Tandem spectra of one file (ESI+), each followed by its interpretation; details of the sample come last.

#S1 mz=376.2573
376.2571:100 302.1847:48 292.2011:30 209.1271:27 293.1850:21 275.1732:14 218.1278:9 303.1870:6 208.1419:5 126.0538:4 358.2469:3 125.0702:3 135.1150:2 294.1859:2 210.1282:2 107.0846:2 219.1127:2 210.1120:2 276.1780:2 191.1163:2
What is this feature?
Tentatively CC(C)(C)C(=O)Nc1cc(NC(=O)C(C)(C)C)cc(NC(=O)C(C)(C)C)c1 or a related isomer (C21H33N3O3, [M+H]+). Likely class: Benzene and substituted derivatives. Confidence 0.52. RT = 62 s Collision energy 28.
Possible structures for C21H33N3O3 [M+H]+ (probability): CC(C)(C)C(=O)Nc1cc(NC(=O)C(C)(C)C)cc(NC(=O)C(C)(C)C)c1 (0.41) | not listed (0.59)
Peak formulas, by exact mass: 125.0702 C6H9N2O+ | 126.0538 C6H8NO2+ | 135.1150 C10H15+ | 208.1419 C11H18N3O+ | 209.1271 C11H17N2O2+ | 218.1278 C14H18O2+• | 275.1732 C16H23N2O2+ | 292.2011 C18H28O3+• | 293.1850 C19H23N3+• | 302.1847 C19H26O3+• | 376.2571 C21H34N3O3+ (precursor)

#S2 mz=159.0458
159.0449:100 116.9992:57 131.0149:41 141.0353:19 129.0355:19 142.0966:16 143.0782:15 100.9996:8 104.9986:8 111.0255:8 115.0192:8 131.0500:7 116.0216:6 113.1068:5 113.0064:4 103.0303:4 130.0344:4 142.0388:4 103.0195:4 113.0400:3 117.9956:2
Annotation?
Neutral losses: H2O to 141.0353, C2H4 to 131.0149, CH2O to 129.0355, C3H6 to 116.9992. RT = 42 s Collision energy 10.

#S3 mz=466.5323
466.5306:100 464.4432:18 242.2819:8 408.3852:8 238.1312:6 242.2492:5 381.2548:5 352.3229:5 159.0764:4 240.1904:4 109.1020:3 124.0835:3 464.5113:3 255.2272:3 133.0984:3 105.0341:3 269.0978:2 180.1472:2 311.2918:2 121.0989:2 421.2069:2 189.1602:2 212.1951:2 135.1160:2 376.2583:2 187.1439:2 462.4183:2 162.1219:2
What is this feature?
Best ion formula, uncertain: C32H68N+. A better scan would help confirm this. RT = 60 s Collision energy 35.

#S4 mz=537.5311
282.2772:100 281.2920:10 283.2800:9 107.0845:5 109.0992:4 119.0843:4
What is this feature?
Tentatively N-[2-(hexadecanoylamino)ethyl]hexadecanamide, CCCCCCCCCCCCCCCC(=O)NCCNC(=O)CCCCCCCCCCCCCCC or a related isomer (C34H68N2O2, [M+H]+). Likely class: Fatty Acyls. Confidence 0.63. RT = 55 s Collision energy 41.
Possible structures for C34H68N2O2 [M+H]+ (probability): N-[2-(hexadecanoylamino)ethyl]hexadecanamide, CCCCCCCCCCCCCCCC(=O)NCCNC(=O)CCCCCCCCCCCCCCC (0.63) | 2-hexyl-N-[2-(2-hexyldecanoylamino)ethyl]decanamide, CCCCCCCCC(CCCCCC)C(=O)NCCNC(=O)C(CCCCCC)CCCCCCCC (0.03) | not listed (0.34)
Peak formulas, by exact mass: 107.0845 C8H11+ | 109.0992 C8H13+ | 119.0843 C9H11+ | 281.2920 C18H37N2+ | 282.2772 C18H36NO+

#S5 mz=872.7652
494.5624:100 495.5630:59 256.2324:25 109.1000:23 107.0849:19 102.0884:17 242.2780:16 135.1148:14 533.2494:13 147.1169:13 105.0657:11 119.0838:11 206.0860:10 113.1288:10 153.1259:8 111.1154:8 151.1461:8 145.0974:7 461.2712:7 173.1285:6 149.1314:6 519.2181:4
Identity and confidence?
Best ion formula, uncertain: C55H102NO6+. Confidence 0.53. RT = 60 s Collision energy 67.
Peak formulas, by exact mass: 107.0849 C8H11+ | 109.1000 C8H13+ | 111.1154 C8H15+ | 119.0838 C9H11+ | 135.1148 C10H15+ | 149.1314 C11H17+ | 151.1461 C11H19+ | 153.1259 C10H17O+ | 494.5624 C34H72N+

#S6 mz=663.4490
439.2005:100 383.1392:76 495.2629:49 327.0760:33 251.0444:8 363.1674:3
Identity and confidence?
Composition C42H64O4P+; not identified further. RT = 60 s Collision energy 51.

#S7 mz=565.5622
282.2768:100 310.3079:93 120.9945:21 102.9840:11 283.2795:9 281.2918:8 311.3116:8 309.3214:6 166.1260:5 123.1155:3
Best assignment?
Tentatively N-[2-(hexadecanoylamino)ethyl]octadecanamide, CCCCCCCCCCCCCCCCCC(=O)NCCNC(=O)CCCCCCCCCCCCCCC or a related isomer (C36H72N2O2, [M+H]+). A better scan would help confirm this. Confidence 0.61. RT = 57 s Collision energy 43.
Possible structures for C36H72N2O2 [M+H]+ (probability): N-[2-(hexadecanoylamino)ethyl]octadecanamide, CCCCCCCCCCCCCCCCCC(=O)NCCNC(=O)CCCCCCCCCCCCCCC (0.61) | not listed (0.39)
Peak formulas, by exact mass: 281.2918 C18H37N2+ | 282.2768 C18H36NO+ | 310.3079 C20H40NO+

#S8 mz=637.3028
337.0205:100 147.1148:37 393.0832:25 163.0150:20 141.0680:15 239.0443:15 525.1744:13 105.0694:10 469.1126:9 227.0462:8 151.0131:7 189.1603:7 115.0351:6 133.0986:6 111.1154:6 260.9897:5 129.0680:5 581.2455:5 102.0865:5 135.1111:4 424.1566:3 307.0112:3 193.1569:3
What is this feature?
Best ion formula, uncertain: C33H51O8P2+. Confidence 0.70. RT = 60 s Collision energy 49.
Possible structures for C33H50O8P2 [M+H]+ (probability): CC(C)(C)c1ccc(OP2(=O)OCC3(CO2)COP(=O)(Oc2ccc(C(C)(C)C)cc2C(C)(C)C)OC3)c(C(C)(C)C)c1 (0.15) | CC(C)(C)c1cccc(C(C)(C)C)c1OP1(=O)OCC2(CO1)COP(=O)(Oc1c(C(C)(C)C)cccc1C(C)(C)C)OC2 (in silico) (0.07) | not listed (0.78)
Peak formulas, by exact mass: 105.0694 C8H9+ | 111.1154 C8H15+ | 129.0680 C10H9+ | 141.0680 C11H9+ | 147.1148 C11H15+ | 151.0131 C4H8O4P+ | 239.0443 C11H12O4P+ | 260.9897 C5H11O8P2+ | 337.0205 C11H15O8P2+ | 393.0832 C15H23O8P2+ | 469.1126 C21H27O8P2+ | 525.1744 C25H35O8P2+

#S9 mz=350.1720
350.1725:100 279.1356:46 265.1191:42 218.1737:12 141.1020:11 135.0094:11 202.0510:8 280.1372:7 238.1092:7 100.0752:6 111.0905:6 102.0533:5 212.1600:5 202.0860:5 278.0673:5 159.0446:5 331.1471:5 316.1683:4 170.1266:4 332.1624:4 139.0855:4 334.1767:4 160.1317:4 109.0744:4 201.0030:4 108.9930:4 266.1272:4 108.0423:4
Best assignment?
Low-mass fragments fit 160.1317 C8H18NO2+, 139.0855 C7H11N2O+, 111.0905 C6H11N2+, 100.0752 C5H10NO+. RT = 47 s Collision energy 26.

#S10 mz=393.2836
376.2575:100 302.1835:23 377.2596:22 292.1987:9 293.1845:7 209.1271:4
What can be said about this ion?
Composition C21H37N4O3+; not identified further. RT = 62 s Collision energy 29.

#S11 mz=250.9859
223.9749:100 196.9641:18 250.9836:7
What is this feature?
Reads as inorganic or metal-containing ion. A better scan would help confirm this. Confidence 0.78. RT = 35 s Collision energy 18.

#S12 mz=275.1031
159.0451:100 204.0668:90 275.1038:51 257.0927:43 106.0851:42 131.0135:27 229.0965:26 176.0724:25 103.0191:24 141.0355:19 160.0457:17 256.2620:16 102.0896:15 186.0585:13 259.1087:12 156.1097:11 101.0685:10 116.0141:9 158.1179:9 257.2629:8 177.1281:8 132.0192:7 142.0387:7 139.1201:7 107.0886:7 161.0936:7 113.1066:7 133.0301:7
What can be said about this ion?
Neutral losses: H2O to 257.0927, CH2O2 to 229.0965. Low-mass fragments fit 106.0851 C4H12NO2+. RT = 39 s Collision energy 20.

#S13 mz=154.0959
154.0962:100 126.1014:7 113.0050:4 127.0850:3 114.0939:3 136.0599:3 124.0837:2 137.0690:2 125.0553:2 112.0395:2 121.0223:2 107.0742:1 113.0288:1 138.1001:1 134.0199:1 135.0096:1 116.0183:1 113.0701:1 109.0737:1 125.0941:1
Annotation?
Neutral losses: NH3 to 137.0690, HCN to 127.0850, CO to 126.1014, CH3NO to 109.0737. Low-mass fragments fit 127.0850 C6H11N2O+, 126.1014 C6H12N3+, 113.0701 C5H9N2O+. RT = 49 s Collision energy 10.

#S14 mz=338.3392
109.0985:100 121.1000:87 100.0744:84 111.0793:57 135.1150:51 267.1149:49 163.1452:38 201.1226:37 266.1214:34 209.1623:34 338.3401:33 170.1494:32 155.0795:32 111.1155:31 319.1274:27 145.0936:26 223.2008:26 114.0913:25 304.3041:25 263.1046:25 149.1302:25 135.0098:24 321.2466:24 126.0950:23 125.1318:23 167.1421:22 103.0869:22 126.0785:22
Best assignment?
Best ion formula, uncertain: C22H44NO+. Some main peaks are unassigned, so the spectrum may be mixed. RT = 40 s Collision energy 24.6.

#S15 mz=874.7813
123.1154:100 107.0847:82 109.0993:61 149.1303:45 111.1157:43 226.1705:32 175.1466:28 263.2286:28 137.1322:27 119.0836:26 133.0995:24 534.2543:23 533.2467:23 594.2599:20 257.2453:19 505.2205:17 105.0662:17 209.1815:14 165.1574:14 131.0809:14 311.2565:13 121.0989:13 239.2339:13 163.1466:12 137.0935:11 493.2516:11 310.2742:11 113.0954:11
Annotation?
Best ion formula, uncertain: C55H104NO6+. RT = 60 s Collision energy 68.
Peak formulas, by exact mass: 107.0847 C8H11+ | 109.0993 C8H13+ | 111.1157 C8H15+ | 113.0954 C7H13O+ | 119.0836 C9H11+ | 123.1154 C9H15+ | 133.0995 C10H13+ | 149.1303 C11H17+ | 163.1466 C12H19+ | 175.1466 C13H19+ | 239.2339 C16H31O+ | 257.2453 C16H33O2+

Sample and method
Species: Homo sapiens
Instrument: Agilent 6550 QTOF
Material: follicular fluid
Method: HILIC positive mode
Clinical group: unexplained infertility
This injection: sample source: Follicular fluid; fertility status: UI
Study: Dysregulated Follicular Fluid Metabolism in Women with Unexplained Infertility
